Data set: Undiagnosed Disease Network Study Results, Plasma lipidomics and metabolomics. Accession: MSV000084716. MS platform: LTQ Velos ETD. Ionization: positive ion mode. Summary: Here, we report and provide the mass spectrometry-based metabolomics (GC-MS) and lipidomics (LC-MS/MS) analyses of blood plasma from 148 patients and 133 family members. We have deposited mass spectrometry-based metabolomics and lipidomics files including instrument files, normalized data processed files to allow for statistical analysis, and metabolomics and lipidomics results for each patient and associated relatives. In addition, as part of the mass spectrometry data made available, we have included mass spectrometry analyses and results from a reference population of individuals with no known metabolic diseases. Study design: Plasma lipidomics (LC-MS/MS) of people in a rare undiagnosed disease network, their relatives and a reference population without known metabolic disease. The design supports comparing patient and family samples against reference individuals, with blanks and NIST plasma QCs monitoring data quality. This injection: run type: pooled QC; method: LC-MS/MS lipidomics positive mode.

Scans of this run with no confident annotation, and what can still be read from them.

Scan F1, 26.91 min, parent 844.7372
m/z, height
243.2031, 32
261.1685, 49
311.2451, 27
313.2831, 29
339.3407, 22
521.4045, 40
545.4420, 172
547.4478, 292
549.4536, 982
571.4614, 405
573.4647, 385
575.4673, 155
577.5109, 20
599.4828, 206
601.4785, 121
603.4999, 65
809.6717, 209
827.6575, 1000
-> Best ion formula, uncertain: C53H98NO6+. Some main peaks are unassigned, so the spectrum may be mixed.

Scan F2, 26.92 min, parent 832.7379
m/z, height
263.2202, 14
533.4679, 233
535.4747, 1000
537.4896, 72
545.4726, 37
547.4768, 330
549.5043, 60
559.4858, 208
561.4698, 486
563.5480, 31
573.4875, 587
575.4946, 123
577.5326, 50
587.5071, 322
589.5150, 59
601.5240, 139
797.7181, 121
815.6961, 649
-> Ion formula C52H98NO6+; adduct and structure open.

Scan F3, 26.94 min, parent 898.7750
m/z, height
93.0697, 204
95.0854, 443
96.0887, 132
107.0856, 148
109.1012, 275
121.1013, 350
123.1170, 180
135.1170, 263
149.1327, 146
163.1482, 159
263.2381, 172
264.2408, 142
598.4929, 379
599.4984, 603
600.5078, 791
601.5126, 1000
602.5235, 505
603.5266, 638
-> Ion formula C57H102NO6+; adduct and structure open. The selected precursor is its M+2 isotope peak.

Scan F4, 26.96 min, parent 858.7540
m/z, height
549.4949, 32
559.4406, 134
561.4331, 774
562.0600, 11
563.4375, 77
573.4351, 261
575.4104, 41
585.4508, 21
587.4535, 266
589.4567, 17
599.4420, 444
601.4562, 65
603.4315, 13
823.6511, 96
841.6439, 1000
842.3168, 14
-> Best ion formula, uncertain: C54H100NO6+. This scan alone may not settle the call. Some main peaks are unassigned, so the spectrum may be mixed.

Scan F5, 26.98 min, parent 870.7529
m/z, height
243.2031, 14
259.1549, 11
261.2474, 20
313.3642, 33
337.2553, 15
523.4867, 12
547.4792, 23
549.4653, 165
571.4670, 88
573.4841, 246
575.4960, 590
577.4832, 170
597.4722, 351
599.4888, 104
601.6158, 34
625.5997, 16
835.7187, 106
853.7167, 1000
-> Best ion formula, uncertain: C55H100NO6+.

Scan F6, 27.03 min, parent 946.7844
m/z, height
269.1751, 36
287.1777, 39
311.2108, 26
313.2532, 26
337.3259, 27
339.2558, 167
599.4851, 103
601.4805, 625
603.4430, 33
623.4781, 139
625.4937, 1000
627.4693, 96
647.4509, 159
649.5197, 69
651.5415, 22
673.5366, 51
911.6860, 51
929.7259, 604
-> Best ion formula, uncertain: C61H104NO6+. This scan alone may not settle the call. Some main peaks are unassigned, so the spectrum may be mixed.

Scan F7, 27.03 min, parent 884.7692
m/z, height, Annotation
575.4777, 41, 
585.4980, 144, 
587.4830, 519, 
589.4752, 123, 
597.5124, 35, 
599.4913, 425, C38H65NO4+•
601.5194, 76, C39H69O4+
603.5726, 10, 
613.4982, 19, 
849.7188, 82, 
867.7419, 1000, C56H99O6+ loss of NH3
-> Best ion formula, uncertain: C56H102NO6+. (p = 0.77)

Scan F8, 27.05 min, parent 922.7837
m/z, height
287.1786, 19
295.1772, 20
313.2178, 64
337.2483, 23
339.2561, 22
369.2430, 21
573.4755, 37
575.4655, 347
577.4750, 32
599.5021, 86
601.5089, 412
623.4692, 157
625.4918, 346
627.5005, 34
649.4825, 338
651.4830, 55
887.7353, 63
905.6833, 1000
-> Best ion formula, uncertain: C59H104NO6+. Some main peaks are unassigned, so the spectrum may be mixed.

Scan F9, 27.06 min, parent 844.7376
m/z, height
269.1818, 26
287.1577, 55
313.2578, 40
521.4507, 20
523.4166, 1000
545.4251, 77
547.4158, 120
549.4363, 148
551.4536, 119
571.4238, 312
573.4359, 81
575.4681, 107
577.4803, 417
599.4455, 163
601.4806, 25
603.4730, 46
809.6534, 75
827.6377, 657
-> Best ion formula, uncertain: C53H98NO6+. This scan alone may not settle the call. Some main peaks are unassigned, so the spectrum may be mixed.

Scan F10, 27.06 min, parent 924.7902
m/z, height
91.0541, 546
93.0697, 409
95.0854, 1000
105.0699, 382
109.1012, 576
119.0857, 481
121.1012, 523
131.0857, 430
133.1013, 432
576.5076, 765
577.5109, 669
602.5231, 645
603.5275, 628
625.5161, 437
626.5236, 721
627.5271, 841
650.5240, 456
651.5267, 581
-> Best ion formula, uncertain: C59H104NO6+.

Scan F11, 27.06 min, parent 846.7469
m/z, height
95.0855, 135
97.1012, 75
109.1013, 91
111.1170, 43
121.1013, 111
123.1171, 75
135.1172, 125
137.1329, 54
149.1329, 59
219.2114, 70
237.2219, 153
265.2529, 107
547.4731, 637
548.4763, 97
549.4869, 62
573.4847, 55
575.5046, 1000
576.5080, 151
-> Best ion formula, uncertain: C53H98NO6+.

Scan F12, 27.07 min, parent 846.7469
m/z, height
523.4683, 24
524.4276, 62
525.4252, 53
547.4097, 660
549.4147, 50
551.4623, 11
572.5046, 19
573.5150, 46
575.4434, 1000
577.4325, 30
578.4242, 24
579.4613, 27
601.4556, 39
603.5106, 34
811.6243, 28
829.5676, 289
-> Best ion formula, uncertain: C53H98NO6+. The selected precursor is its M+2 isotope peak.

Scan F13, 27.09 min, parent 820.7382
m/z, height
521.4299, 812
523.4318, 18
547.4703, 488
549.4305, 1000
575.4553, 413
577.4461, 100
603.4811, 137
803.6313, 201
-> Ion formula C51H98NO6+; adduct and structure open. This scan alone may not settle the call. Some main peaks are unassigned, so the spectrum may be mixed.

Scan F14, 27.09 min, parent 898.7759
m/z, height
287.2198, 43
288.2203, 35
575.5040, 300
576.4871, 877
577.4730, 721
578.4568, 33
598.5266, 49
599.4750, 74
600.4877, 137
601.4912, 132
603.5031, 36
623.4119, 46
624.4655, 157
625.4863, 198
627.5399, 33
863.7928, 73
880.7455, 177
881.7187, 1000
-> Ion formula C57H102NO6+; adduct and structure open. The selected precursor is its M+2 isotope peak.

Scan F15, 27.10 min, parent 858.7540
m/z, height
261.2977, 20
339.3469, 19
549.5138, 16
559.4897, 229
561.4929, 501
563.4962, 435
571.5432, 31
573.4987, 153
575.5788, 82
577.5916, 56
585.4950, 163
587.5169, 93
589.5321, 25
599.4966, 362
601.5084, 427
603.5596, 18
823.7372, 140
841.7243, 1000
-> Ion formula C54H100NO6+; adduct and structure open.

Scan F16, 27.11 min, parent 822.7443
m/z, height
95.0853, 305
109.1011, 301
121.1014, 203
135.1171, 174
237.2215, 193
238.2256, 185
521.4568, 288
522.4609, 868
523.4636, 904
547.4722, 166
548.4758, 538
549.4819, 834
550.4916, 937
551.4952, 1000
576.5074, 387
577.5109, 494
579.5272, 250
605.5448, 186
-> Ion formula C51H98NO6+; adduct and structure open. The selected precursor is its M+2 isotope peak.

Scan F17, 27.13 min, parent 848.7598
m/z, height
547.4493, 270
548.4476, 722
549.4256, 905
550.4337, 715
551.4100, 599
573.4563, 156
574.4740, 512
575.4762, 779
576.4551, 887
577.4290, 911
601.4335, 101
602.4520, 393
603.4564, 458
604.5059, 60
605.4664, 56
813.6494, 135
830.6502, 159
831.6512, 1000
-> Best ion formula, uncertain: C53H100NO6+. The selected precursor is its M+2 isotope peak.

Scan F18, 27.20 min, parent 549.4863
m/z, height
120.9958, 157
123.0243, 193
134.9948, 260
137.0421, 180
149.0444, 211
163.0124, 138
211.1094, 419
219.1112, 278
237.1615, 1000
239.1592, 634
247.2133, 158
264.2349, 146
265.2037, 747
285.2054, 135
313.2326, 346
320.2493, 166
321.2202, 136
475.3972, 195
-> Ion formula C35H65O4+; adduct and structure open. This scan alone may not settle the call. Some main peaks are unassigned, so the spectrum may be mixed.

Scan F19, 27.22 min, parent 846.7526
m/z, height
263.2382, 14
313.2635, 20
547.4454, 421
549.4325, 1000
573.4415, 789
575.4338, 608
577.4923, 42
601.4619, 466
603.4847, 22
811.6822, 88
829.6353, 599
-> Ion formula C53H100NO6+; adduct and structure open. This scan alone may not settle the call. Some main peaks are unassigned, so the spectrum may be mixed.

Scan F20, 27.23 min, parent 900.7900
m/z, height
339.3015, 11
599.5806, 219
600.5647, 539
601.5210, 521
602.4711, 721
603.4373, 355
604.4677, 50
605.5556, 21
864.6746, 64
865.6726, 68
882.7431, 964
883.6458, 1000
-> Best ion formula, uncertain: C57H104NO6+. The selected precursor is its M+2 isotope peak.

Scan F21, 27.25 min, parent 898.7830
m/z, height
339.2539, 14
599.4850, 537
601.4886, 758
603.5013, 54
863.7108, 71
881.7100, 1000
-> Ion formula C57H104NO6+; adduct and structure open. This scan alone may not settle the call.

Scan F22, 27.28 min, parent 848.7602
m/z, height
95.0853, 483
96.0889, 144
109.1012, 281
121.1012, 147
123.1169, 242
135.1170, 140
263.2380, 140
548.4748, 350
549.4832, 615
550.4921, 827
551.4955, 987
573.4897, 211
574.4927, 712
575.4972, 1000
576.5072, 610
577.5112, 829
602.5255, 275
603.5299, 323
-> Ion formula C53H100NO6+; adduct and structure open. The selected precursor is its M+2 isotope peak.

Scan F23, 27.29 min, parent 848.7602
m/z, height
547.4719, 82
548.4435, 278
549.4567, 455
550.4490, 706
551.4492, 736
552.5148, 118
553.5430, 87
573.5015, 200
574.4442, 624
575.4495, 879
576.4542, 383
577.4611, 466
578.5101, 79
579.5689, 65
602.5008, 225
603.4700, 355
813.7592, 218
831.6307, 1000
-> Ion formula C53H100NO6+; adduct and structure open. The selected precursor is its M+2 isotope peak.

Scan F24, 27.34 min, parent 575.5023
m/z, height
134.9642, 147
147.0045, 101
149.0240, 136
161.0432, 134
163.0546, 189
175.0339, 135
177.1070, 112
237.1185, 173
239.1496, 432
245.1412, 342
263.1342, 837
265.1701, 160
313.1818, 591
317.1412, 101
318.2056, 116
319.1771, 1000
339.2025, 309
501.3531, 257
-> Ion formula C37H67O4+; adduct and structure open. This scan alone may not settle the call. Some main peaks are unassigned, so the spectrum may be mixed.

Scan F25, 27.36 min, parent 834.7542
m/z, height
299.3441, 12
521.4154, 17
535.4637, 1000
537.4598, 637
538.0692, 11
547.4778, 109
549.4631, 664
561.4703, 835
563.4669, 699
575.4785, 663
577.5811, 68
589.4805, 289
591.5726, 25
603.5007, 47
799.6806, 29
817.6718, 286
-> Ion formula C52H100NO6+; adduct and structure open.
